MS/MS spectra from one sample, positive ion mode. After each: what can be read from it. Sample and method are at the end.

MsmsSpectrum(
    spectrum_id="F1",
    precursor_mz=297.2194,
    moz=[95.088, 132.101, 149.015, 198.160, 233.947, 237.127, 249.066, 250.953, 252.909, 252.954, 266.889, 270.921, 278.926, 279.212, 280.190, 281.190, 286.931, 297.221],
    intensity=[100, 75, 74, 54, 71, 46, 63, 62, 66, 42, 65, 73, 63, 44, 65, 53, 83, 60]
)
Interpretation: Tentative composition C16H29N2O3+. A better scan would help confirm this. Retention 2.2 min.

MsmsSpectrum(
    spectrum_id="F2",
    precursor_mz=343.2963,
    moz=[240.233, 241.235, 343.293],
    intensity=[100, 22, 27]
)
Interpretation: Ion formula C19H39N2O3+; adduct and structure open. A better scan would help confirm this. Estimated probability 0.98. Retention 4.7 min.

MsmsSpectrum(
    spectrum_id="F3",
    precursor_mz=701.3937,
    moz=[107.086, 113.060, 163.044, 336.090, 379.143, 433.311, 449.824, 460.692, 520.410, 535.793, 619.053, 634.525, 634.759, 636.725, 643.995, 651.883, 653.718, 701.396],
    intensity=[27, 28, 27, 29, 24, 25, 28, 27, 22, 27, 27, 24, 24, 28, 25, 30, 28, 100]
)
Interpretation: Tentative composition C30H62NaO16+. Another ion of the same compound would help confirm this. Much of the strong signal is not assigned to this ion. Retention 3.1 min.

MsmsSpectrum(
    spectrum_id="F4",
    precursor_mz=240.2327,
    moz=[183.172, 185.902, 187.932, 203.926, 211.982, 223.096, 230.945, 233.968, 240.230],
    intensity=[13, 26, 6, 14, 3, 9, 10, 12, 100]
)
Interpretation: Tentative composition C15H30NO+. Possibly formed in the source. Retention 4.7 min.

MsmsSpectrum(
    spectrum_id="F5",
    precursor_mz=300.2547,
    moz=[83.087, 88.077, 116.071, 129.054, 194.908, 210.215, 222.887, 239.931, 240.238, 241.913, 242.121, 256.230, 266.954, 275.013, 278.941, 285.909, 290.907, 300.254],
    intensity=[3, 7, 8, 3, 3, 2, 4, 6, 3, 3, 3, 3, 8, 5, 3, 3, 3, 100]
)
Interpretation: Tentative composition C17H34NO3+. Retention 4.5 min.

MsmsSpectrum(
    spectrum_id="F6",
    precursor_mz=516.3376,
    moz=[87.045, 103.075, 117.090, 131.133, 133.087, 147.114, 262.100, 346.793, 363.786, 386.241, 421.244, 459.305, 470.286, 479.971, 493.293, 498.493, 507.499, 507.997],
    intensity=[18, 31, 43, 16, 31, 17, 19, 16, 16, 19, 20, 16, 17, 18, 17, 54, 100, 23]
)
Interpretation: Low-mass fragments fit 87.045 C4H7O2+. Retention 5.6 min.

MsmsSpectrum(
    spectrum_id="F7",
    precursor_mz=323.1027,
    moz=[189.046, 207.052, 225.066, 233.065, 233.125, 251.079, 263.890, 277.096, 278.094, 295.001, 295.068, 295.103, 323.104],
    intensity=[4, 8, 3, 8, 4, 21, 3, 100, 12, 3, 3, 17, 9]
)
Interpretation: Mass differences fit CH2O2 to 277.096. Tentative composition C18H15N2O4+. A better scan would help confirm this. Estimated probability 0.74. Retention 1.5 min.

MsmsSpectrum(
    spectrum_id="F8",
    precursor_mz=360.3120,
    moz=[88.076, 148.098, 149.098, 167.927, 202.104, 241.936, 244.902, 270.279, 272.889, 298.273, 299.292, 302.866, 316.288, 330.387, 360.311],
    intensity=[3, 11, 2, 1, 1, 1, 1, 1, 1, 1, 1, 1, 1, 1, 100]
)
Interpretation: Low-mass fragments fit 88.076 C4H10NO+. Candidate ion formulas, none certain: C20H42NO4+, score 0.66. Retention 5.3 min.

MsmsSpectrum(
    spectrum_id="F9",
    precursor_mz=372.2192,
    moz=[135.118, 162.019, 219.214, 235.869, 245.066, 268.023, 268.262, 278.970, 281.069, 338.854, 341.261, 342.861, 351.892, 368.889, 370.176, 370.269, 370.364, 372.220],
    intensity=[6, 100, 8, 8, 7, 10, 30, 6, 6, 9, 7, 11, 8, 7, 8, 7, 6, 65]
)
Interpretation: Tentative composition C17H35NNaO4S+. Estimated probability 0.58. Retention 5.6 min.
Possible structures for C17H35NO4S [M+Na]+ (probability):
  2-[methyl(tetradecanoyl)amino]ethanesulfonic acid, CCCCCCCCCCCCCC(=O)N(C)CCS(=O)(=O)O: 44%
  something else: 56%

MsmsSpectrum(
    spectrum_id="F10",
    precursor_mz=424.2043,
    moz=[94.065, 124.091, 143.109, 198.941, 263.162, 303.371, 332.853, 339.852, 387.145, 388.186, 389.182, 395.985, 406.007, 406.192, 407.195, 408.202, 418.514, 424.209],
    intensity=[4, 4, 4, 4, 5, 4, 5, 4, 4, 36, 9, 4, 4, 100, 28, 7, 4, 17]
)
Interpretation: Mass differences fit H2O to 406.192, 2 H2O to 388.186. Candidate ion formulas, none certain: C18H36NO6P2+, score 0.14. Retention 5.6 min.

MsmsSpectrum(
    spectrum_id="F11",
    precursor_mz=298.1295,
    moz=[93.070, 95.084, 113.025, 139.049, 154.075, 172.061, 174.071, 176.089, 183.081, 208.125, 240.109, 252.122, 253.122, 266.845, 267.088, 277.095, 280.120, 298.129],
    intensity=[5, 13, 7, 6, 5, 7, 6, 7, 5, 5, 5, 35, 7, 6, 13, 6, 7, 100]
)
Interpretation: Mass differences fit H2O to 280.120, CH5N to 267.088, CH2O2 to 252.122. Tentative composition C14H20NO6+. A better scan would help confirm this. Estimated probability 0.79. Retention 3.3 min.

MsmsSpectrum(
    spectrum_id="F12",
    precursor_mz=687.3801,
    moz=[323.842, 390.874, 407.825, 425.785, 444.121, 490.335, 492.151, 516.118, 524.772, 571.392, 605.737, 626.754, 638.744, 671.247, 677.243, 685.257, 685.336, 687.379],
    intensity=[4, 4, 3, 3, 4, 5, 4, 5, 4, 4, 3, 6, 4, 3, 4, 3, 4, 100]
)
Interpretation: Tentative composition C29H60NaO16+. Another ion of the same compound would help confirm this. Retention 2.9 min.

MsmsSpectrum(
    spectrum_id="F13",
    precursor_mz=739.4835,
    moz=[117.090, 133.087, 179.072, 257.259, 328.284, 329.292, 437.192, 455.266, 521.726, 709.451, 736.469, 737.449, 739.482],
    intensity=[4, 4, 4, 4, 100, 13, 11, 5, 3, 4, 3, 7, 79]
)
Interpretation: Candidate ion formulas, none certain: C50H63N2O3+, score 0.14. Retention 5.2 min.

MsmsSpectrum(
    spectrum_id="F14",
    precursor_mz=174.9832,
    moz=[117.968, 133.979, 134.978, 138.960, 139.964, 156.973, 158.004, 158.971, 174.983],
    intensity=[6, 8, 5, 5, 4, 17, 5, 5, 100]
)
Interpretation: Likely inorganic or metal-containing ion. A better scan would help confirm this. Estimated probability 0.69. Retention 2.3 min.

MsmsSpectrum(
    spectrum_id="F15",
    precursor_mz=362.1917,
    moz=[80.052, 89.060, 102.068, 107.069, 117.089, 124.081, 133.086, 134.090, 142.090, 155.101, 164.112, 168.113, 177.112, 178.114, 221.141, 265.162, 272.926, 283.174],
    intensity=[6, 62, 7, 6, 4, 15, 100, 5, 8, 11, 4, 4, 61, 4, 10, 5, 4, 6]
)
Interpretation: Low-mass fragments fit 107.069 C4H11O3+, 89.060 C4H9O2+. Possible markers: 89.060 (polyethylene glycol unit). Retention 3.1 min.

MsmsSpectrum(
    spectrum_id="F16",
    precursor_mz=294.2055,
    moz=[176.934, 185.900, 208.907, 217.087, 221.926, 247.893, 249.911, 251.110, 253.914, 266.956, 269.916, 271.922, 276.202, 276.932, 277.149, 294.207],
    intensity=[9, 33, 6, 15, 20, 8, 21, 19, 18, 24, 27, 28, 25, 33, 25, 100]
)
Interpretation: Tentative composition C15H29NNaO3+. Another ion of the same compound would help confirm this. Much of the strong signal is not assigned to this ion. Retention 5.8 min.

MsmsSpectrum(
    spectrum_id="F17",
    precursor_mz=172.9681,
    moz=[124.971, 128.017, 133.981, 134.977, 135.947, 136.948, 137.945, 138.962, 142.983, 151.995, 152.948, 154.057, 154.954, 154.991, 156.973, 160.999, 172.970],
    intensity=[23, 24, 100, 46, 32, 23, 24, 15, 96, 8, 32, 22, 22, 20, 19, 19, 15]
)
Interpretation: Likely inorganic or metal-containing ion. A better scan would help confirm this. Estimated probability 0.78. Retention 1.7 min.

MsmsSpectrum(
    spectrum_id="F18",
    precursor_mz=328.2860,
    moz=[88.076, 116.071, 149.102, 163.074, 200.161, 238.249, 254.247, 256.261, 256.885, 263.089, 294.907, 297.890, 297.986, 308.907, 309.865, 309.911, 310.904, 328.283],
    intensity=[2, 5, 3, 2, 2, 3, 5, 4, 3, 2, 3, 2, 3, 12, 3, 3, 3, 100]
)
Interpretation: Low-mass fragments fit 116.071 C5H10NO2+, 88.076 C4H10NO+. Retention 5.2 min.

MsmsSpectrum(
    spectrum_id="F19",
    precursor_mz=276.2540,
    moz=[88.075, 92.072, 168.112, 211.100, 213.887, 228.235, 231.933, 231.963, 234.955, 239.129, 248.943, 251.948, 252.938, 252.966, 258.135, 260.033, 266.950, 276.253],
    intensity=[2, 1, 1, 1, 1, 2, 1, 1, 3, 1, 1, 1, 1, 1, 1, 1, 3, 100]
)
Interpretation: Low-mass fragments fit 92.072 C3H10NO2+, 88.075 C4H10NO+. Retention 4.5 min.

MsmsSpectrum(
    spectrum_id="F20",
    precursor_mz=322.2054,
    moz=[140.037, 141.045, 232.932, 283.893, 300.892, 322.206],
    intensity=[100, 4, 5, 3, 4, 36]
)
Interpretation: C15H32NO4S+; most likely C15H31NO4S as [M+H]+. No structure assigned. Class: Fatty Acyls. A better scan would help confirm this. Estimated probability 0.90. Retention 4.9 min.
Possible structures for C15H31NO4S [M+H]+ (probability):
  2-[dodecanoyl(methyl)amino]ethanesulfonic acid, CCCCCCCCCCCC(=O)N(C)CCS(=O)(=O)O: 46%
  something else: 54%

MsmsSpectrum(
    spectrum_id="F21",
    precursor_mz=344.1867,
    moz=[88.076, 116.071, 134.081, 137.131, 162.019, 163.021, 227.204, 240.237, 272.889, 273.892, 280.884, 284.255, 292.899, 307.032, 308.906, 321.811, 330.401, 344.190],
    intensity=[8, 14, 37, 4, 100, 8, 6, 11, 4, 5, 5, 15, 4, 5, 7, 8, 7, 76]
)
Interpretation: Tentative composition C15H31NNaO4S+. Retention 4.9 min.

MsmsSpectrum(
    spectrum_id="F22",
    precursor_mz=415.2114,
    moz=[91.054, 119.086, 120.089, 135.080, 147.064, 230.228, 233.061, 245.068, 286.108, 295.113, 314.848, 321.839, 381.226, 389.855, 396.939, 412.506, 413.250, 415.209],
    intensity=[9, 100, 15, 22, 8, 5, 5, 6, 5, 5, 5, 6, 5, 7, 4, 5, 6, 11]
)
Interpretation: C24H31O6+; most likely C24H30O6 as [M+H]+. No structure assigned. A better scan would help confirm this. Estimated probability 0.76. Retention 5.2 min.

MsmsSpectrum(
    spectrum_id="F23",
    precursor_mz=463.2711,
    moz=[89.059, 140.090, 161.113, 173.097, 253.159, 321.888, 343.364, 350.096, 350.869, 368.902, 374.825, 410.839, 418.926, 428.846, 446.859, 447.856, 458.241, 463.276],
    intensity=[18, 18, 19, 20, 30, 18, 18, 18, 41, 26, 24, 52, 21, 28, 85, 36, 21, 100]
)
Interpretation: Low-mass fragments fit 89.059 C4H9O2+. Possible markers: 89.059 (polyethylene glycol unit). Retention 4.3 min.

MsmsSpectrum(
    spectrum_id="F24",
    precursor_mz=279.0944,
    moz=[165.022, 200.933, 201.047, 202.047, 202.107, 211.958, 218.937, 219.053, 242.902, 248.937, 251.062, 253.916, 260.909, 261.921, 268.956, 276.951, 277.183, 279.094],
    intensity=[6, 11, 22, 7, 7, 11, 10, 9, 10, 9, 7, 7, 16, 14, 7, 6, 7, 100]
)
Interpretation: Mass differences fit C2H4 to 251.062, C6H6 to 201.047. [M+H]+ of C18H15OP; a weak lead is Triphenylphosphine oxide, O=P(c1ccccc1)(c1ccccc1)c1ccccc1 or something close to it. Retention 4.5 min.

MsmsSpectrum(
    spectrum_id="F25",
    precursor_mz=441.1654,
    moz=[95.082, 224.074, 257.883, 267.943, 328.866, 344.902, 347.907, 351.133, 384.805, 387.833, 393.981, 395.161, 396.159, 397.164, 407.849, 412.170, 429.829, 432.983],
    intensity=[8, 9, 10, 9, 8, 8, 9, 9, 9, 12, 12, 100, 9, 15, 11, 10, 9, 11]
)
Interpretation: Mass differences fit CH2O2 to 395.161. Candidate ion formulas, none certain: C23H25N2O7+, score 0.24. Retention 2.3 min.

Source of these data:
Organism: Homo sapiens
Acquired on: maXis
This injection: clinical group: healthy; material: facial skin swab; method: C18 reverse phase, ESI positive, maXis; extract: ethanol-water 1:1
Dataset: Shiseido skin samples
